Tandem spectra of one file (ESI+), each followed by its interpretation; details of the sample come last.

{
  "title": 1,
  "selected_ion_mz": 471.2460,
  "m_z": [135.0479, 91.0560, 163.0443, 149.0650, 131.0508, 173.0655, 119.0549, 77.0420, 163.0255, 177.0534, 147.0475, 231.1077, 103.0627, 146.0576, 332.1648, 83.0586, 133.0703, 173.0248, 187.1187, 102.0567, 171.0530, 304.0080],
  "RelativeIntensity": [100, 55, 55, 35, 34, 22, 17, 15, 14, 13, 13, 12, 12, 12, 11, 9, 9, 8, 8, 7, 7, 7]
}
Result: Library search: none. Formula: undetermined. Observed at 4.6 min.

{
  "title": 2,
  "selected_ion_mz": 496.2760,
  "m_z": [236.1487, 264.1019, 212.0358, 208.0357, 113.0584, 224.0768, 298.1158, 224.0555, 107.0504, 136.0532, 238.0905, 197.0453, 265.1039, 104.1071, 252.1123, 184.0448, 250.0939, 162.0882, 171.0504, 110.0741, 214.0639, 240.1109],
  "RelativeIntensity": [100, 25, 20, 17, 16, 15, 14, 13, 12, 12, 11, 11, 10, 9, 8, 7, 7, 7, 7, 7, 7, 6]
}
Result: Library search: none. Formula: undetermined. Small ions: 107.0504 C7H7O+, 104.1071 C5H14NO+. Observed at 5.0 min.

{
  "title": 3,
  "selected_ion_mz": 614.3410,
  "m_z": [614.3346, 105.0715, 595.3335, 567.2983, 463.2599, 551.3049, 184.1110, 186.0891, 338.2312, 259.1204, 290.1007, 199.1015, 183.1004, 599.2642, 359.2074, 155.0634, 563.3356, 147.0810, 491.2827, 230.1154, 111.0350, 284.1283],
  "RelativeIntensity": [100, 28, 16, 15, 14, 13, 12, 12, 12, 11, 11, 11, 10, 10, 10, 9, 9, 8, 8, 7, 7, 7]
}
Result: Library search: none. Formula: undetermined. Observed at 5.1 min.

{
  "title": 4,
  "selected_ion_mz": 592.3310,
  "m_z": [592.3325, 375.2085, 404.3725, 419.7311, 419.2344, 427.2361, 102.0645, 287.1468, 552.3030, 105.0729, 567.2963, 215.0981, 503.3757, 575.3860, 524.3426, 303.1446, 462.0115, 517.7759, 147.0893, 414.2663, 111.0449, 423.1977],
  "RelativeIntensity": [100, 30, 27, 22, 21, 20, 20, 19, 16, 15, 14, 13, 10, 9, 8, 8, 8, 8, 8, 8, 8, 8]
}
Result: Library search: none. Formula: undetermined. Small ions: 111.0449 C6H7O2+. Observed at 5.1 min.

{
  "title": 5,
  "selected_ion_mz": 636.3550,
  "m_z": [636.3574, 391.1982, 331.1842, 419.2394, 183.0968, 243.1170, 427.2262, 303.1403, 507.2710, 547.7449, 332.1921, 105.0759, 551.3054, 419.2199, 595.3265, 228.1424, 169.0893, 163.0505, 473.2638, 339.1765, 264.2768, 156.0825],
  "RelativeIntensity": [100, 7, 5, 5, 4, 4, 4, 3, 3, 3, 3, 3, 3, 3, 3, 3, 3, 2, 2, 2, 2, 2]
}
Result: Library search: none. Formula: undetermined. Small ions: 156.0825 C11H10N+. Observed at 5.2 min.

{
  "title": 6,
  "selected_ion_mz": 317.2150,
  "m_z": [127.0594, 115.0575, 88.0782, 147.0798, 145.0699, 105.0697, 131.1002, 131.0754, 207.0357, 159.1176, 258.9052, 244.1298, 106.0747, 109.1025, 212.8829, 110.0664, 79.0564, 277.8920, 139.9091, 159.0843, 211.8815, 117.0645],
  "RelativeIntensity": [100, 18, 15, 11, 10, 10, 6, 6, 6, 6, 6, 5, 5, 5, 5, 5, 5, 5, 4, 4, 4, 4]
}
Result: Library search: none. Formula: undetermined. Small ions: 109.1025 C8H13+. Observed at 5.8 min.

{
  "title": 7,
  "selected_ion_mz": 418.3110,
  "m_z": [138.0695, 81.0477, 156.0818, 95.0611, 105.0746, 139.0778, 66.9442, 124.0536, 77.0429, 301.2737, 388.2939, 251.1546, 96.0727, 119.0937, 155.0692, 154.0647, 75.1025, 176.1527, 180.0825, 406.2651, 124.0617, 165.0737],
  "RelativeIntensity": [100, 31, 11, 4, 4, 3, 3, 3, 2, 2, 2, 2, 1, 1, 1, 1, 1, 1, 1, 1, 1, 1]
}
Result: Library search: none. Candidate ion formulas, none certain: C22H45NO4P+ (51% of fragment height). Small ions: 156.0818 C11H10N+. Observed at 6.1 min.

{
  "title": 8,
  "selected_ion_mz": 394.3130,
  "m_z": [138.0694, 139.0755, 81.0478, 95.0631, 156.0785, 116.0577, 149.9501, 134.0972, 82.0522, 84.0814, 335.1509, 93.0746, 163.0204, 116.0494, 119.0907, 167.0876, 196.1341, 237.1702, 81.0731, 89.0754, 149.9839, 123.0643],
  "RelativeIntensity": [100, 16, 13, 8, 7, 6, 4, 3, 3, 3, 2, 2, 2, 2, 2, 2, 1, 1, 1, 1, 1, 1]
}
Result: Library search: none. Candidate ion formulas, none certain: C20H45NO4P+ (47% of fragment height). Observed at 7.2 min.

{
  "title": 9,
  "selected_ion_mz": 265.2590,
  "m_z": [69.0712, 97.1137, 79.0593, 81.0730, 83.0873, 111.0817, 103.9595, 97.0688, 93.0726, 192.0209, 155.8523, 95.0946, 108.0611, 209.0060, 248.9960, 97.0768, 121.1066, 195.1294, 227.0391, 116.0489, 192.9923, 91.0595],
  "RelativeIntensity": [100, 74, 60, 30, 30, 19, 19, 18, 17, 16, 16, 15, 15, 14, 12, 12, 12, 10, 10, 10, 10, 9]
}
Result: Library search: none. Formula: undetermined. Observed at 9.4 min.

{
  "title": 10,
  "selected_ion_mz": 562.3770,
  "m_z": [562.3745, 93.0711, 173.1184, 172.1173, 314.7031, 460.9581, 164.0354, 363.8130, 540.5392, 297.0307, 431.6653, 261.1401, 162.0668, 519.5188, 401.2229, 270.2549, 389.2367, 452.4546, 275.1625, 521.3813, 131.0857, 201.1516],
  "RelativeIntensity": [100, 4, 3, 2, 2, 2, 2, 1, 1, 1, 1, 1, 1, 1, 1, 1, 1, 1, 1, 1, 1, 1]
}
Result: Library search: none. Formula: undetermined. Small ions: 173.1184 C9H17O3+, 131.0857 C10H11+, 93.0711 C7H9+. Observed at 10.7 min.

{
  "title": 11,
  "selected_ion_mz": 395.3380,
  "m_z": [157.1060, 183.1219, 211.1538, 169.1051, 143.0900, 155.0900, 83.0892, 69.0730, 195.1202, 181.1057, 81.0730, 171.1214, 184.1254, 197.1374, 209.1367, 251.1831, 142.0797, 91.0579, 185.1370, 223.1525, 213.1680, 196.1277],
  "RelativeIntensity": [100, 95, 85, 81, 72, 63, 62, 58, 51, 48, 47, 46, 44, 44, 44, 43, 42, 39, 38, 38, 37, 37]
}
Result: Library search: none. Candidate ion formulas, none certain: C25H47OS+ (71% of fragment height). Observed at 15.6 min.

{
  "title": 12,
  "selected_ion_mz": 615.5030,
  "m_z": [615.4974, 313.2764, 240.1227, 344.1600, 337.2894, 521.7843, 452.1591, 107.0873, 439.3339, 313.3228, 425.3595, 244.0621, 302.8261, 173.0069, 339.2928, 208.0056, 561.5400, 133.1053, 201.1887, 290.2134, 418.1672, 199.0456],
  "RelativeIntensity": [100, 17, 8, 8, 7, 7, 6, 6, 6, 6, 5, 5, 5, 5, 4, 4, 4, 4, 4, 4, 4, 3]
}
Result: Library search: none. Formula: undetermined. Observed at 15.8 min.

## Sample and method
Species: Bacillus velezensis and Gaeumannomyces graminis
Acquired on: Xevo G2 Q-Tof
Preparation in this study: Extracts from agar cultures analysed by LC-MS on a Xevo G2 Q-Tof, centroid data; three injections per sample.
Treatment: co-culture with G. graminis
Setting: co-culture zone, pathogen side
Data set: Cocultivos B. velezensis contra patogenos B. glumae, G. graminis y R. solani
